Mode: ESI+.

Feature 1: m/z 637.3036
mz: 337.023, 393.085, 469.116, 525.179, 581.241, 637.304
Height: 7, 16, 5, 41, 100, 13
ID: Neutral losses: C4H8 to 581.241. Ranked ion formulas (unconfirmed): C29H49O15+ 0.88. If right, neutral C29H48O15, [M+H]+. Assuming C29H49O15+: peaks explained: 581.241 C25H41O15+, 525.179 C21H33O15+, 469.116 C17H25O15+, 393.085 C11H21O15+, 337.023 C7H13O15+. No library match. Elutes at 8.3 min.

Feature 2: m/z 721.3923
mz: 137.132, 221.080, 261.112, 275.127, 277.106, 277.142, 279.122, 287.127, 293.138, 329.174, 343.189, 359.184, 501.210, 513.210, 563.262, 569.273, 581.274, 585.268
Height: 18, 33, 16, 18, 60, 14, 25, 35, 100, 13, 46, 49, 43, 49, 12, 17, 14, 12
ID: Ranked ion formulas (unconfirmed): C42H57O10+ 0.82. If right, neutral C42H56O10, [M+H]+. Assuming C42H57O10+: fragment formulas: 585.268 C32H41O10+, 581.274 C33H41O9+, 569.273 C32H41O9+, 563.262 C33H39O8+, 513.210 C28H33O9+, 501.210 C27H33O9+, 359.184 C21H27O5+, 343.189 C21H27O4+, 329.174 C20H25O4+, 293.138 C16H21O5+, 287.127 C17H19O4+, 279.122 C15H19O5+, 277.142 C16H21O4+, 277.106 C15H17O5+, 275.127 C16H19O4+, 261.112 C15H17O4+, 221.080 C12H13O4+, 137.132 C10H17+. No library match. Elutes at 8.3 min.

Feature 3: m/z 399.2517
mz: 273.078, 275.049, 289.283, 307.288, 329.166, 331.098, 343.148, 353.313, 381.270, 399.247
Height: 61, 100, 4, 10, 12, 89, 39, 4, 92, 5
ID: Ion formula C25H35O4+; adduct and structure open. A better scan would help confirm this. Some main peaks are unassigned, so the spectrum may be mixed. Elutes at 8.3 min.

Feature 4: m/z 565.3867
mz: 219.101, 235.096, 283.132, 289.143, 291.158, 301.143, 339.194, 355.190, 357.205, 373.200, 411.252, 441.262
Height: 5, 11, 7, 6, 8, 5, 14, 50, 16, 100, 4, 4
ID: Ion formula probably C36H53O5+. Class: Prenol lipids. Elutes at 8.4 min.
Peak formulas, by exact mass: 219.101 C13H15O3+; 235.096 C13H15O4+; 283.132 C18H19O3+; 289.143 C17H21O4+; 291.158 C17H23O4+; 301.143 C18H21O4+; 339.194 C22H27O3+; 355.190 C22H27O4+; 357.205 C22H29O4+; 373.200 C22H29O5+; 411.252 C26H35O4+; 441.262 C27H37O5+

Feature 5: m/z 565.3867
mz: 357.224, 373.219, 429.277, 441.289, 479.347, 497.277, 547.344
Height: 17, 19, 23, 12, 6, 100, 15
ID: Ion formula probably C36H53O5+. A better scan would help confirm this. Some main peaks are unassigned, so the spectrum may be mixed. Elutes at 8.4 min.

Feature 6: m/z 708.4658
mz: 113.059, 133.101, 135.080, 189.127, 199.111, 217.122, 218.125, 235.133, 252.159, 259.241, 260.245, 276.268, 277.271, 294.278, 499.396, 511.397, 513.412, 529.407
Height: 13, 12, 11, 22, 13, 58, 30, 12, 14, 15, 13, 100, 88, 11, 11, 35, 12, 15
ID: Ion formula probably C39H66NO10+. A better scan would help confirm this. Elutes at 8.4 min.
Peak formulas, by exact mass: 113.059 C6H9O2+; 133.101 C10H13+; 135.080 C9H11O+; 189.127 C13H17O+; 199.111 C14H15O+; 217.122 C14H17O2+; 235.133 C14H19O3+; 252.159 C14H22NO3+; 259.241 C19H31+; 276.268 C19H34N+; 294.278 C19H36NO+; 499.396 C29H55O6+; 511.397 C30H55O6+; 513.412 C30H57O6+; 529.407 C30H57O7+

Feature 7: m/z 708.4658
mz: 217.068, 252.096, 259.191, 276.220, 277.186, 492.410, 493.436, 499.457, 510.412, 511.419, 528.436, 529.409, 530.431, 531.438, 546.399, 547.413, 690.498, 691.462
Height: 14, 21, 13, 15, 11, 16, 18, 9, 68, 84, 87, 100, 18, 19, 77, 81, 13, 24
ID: Ion formula probably C39H66NO10+. A better scan would help confirm this. Elutes at 8.4 min.
Peak formulas, by exact mass: 510.412 C30H56NO5+; 529.409 C30H57O7+; 530.431 C34H58O4+•; 531.438 C34H59O4+; 546.399 C29H56NO8+; 547.413 C37H55O3+; 691.462 C39H65NO9+•

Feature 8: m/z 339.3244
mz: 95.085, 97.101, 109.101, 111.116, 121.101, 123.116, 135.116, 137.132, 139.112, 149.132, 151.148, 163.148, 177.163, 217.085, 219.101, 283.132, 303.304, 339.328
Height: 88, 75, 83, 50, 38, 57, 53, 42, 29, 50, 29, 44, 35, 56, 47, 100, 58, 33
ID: Likely formula C22H42O2 ([M+H]+, ion C22H43O2+). Elutes at 8.4 min.
Peak formulas, by exact mass: 95.085 C7H11+; 97.101 C7H13+; 109.101 C8H13+; 111.116 C8H15+; 121.101 C9H13+; 123.116 C9H15+; 135.116 C10H15+; 137.132 C10H17+; 139.112 C9H15O+; 149.132 C11H17+; 151.148 C11H19+; 163.148 C12H19+; 177.163 C13H21+; 303.304 C22H39+ (loss of 2 H2O); 339.328 C22H43O2+ (precursor)

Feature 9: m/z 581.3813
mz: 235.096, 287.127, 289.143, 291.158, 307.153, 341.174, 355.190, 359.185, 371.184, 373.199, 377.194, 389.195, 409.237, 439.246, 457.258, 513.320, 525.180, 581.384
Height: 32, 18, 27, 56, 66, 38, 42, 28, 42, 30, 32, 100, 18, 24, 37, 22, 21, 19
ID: Ion formula probably C36H53O6+. Elutes at 8.4 min.
Peak formulas, by exact mass: 235.096 C13H15O4+; 287.127 C17H19O4+; 289.143 C17H21O4+; 291.158 C17H23O4+; 307.153 C17H23O5+; 341.174 C21H25O4+; 355.190 C22H27O4+; 359.185 C21H27O5+; 371.184 C22H27O5+; 373.199 C22H29O5+; 377.194 C21H29O6+; 389.195 C22H29O6+; 409.237 C26H33O4+; 439.246 C27H35O5+; 457.258 C27H37O6+; 513.320 C31H45O6+ (loss of C5H8); 581.384 C36H53O6+ (precursor)

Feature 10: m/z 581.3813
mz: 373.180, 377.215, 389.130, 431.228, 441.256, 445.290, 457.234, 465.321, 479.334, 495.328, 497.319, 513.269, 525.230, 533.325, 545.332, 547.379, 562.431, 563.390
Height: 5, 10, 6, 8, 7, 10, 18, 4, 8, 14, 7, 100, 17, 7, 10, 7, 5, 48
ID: Ion formula probably C36H53O6+. A better scan would help confirm this. Some main peaks are unassigned, so the spectrum may be mixed. Elutes at 8.4 min.

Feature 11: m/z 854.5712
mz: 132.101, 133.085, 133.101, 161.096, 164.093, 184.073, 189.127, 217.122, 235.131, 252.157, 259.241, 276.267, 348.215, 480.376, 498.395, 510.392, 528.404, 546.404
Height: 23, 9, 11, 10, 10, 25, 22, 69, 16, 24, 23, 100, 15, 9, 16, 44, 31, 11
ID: By mass alone: 164.093 C7H10N5+, 133.101 C10H13+. No confident formula. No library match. Elutes at 8.4 min.

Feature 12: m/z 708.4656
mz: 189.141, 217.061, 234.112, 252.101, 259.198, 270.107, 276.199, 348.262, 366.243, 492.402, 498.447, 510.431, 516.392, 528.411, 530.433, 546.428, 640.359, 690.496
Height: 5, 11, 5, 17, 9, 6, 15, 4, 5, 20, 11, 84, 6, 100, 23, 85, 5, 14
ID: Ion formula probably C39H66NO10+. A better scan would help confirm this. Elutes at 8.5 min.
Peak formulas, by exact mass: 234.112 C13H16NO3+; 252.101 C16H14NO2+; 366.243 C24H32NO2+; 492.402 C30H54NO4+; 510.431 C34H56NO2+; 530.433 C37H56NO+; 546.428 C37H56NO2+

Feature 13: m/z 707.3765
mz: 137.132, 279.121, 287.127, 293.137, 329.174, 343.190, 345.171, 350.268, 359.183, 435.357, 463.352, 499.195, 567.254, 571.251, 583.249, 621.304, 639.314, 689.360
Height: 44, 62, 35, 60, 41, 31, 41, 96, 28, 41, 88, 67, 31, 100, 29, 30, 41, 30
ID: Neutral losses: C5H8 to 639.314. By mass alone: 137.132 C10H17+. No confident formula. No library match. Elutes at 8.5 min.

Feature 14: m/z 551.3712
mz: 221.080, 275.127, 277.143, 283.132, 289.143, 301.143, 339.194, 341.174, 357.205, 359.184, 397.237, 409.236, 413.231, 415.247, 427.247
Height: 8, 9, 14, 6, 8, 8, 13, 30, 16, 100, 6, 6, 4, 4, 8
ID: Likely formula C35H50O5 ([M+H]+, ion C35H51O5+). Class: Prenol lipids. Elutes at 8.5 min.
Peak formulas, by exact mass: 221.080 C12H13O4+; 275.127 C16H19O4+; 277.143 C16H21O4+; 283.132 C18H19O3+; 289.143 C17H21O4+; 301.143 C18H21O4+; 339.194 C22H27O3+; 341.174 C21H25O4+; 357.205 C22H29O4+; 359.184 C21H27O5+; 397.237 C25H33O4+; 409.236 C26H33O4+; 413.231 C25H33O5+; 415.247 C25H35O5+; 427.247 C26H35O5+

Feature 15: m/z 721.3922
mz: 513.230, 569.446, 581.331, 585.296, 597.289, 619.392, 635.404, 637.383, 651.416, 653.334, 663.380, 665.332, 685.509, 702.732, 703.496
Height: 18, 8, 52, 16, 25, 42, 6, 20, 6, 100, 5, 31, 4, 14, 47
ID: Ion formula probably C43H53N4O6+. A better scan would help confirm this. Elutes at 8.5 min.

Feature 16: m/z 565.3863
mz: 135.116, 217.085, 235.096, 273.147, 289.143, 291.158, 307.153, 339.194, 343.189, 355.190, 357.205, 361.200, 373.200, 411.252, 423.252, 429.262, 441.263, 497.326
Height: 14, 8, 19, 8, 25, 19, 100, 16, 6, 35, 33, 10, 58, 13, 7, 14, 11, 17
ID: Ion formula probably C36H53O5+. Class: Prenol lipids. Elutes at 8.5 min.
Peak formulas, by exact mass: 135.116 C10H15+; 217.085 C13H13O3+; 235.096 C13H15O4+; 273.147 C17H21O3+; 289.143 C17H21O4+; 291.158 C17H23O4+; 307.153 C17H23O5+; 339.194 C22H27O3+; 343.189 C21H27O4+; 355.190 C22H27O4+; 357.205 C22H29O4+; 361.200 C21H29O5+; 373.200 C22H29O5+; 411.252 C26H35O4+; 423.252 C27H35O4+; 429.262 C26H37O5+; 441.263 C27H37O5+; 497.326 C31H45O5+ (loss of C5H8)

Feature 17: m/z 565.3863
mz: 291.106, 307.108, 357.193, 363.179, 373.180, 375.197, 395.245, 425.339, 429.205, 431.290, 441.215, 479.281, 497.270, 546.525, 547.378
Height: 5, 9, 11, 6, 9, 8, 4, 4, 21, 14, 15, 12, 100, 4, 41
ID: Ion formula probably C36H53O5+. A better scan would help confirm this. Some main peaks are unassigned, so the spectrum may be mixed. Elutes at 8.5 min.

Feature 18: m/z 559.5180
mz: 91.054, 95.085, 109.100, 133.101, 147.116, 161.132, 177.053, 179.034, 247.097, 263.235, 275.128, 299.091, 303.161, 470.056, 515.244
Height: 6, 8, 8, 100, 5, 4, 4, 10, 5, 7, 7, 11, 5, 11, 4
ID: Probably FA 18:2 amide, C18H33NO, as [2M+H]+. This ion alone may not settle the call. Elutes at 8.5 min.
Peak formulas, by exact mass: 91.054 C7H7+; 95.085 C7H11+; 109.100 C8H13+; 133.101 C10H13+; 147.116 C11H15+; 161.132 C12H17+; 263.235 C18H31O+

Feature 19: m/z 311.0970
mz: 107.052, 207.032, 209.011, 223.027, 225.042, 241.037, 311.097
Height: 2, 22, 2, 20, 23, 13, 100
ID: Reads as siloxane background ion. Elutes at 8.5 min.

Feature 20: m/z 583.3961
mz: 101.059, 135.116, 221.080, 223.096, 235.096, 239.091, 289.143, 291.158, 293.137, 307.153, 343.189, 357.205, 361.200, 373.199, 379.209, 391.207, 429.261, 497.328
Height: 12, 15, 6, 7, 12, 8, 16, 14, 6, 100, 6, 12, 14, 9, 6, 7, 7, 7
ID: Likely formula C36H54O6 ([M+H]+, ion C36H55O6+). Elutes at 8.6 min.
Peak formulas, by exact mass: 101.059 C5H9O2+; 135.116 C10H15+; 221.080 C12H13O4+; 223.096 C12H15O4+; 235.096 C13H15O4+; 239.091 C12H15O5+; 289.143 C17H21O4+; 291.158 C17H23O4+; 293.137 C16H21O5+; 307.153 C17H23O5+; 343.189 C21H27O4+; 357.205 C22H29O4+; 361.200 C21H29O5+; 373.199 C22H29O5+; 379.209 C21H31O6+; 429.261 C26H37O5+

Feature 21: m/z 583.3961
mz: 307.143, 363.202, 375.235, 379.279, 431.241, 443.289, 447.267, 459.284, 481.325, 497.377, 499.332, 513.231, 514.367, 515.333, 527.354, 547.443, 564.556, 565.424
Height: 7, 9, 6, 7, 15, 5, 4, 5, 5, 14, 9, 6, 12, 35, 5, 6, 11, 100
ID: Ion formula C36H55O6+; adduct and structure open. A better scan would help confirm this. Some main peaks are unassigned, so the spectrum may be mixed. Elutes at 8.6 min.

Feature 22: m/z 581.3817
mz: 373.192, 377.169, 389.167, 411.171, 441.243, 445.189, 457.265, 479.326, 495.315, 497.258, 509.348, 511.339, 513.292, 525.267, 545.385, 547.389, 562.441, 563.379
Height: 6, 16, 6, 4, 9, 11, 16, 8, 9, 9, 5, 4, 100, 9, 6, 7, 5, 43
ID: Ion formula probably C36H53O6+. A better scan would help confirm this. Some main peaks are unassigned, so the spectrum may be mixed. Elutes at 8.6 min.

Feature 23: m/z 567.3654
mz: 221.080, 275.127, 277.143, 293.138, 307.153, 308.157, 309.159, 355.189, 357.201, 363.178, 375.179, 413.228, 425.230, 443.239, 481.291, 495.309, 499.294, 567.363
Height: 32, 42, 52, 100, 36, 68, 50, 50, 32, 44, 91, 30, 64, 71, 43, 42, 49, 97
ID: Likely formula C35H50O6 ([M+H]+, ion C35H51O6+). Elutes at 8.6 min.
Peak formulas, by exact mass: 221.080 C12H13O4+; 275.127 C16H19O4+; 277.143 C16H21O4+; 293.138 C16H21O5+; 307.153 C17H23O5+; 355.189 C22H27O4+; 363.178 C20H27O6+; 375.179 C21H27O6+; 425.230 C26H33O5+; 443.239 C26H35O6+; 495.309 C31H43O5+ (loss of C4H8O); 567.363 C35H51O6+ (precursor)

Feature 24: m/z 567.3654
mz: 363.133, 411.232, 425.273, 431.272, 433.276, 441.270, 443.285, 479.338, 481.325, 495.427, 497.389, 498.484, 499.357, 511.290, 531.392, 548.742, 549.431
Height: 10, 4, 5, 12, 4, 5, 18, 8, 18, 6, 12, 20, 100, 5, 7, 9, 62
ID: Ion formula probably C35H51O6+. A better scan would help confirm this. Some main peaks are unassigned, so the spectrum may be mixed. Elutes at 8.6 min.

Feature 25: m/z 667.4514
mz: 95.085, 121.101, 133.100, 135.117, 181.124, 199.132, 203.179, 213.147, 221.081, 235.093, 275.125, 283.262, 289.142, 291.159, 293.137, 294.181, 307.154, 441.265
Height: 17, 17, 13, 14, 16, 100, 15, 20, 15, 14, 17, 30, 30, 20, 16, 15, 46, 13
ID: Ion formula probably C36H63N2O9+. This ion alone may not settle the call. Elutes at 8.6 min.
Peak formulas, by exact mass: 95.085 C7H11+; 121.101 C9H13+; 135.117 C10H15+; 199.132 C11H19O3+; 203.179 C15H23+; 213.147 C12H21O3+; 221.081 C12H13O4+; 235.093 C8H15N2O6+; 283.262 C18H35O2+; 289.142 C17H21O4+; 291.159 C17H23O4+; 293.137 C16H21O5+; 294.181 C17H26O4+•; 307.154 C17H23O5+

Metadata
Source given for the study: soil microbial community
MS platform: LTQ Orbitrap Velos Pro
Sample: material: arid grassland soil; treatment: rewetting with water to 19% gravimetric water; method: LC-MS/MS positive mode, reversed-phase lipidomics; time: 90 min after wet-up
Title: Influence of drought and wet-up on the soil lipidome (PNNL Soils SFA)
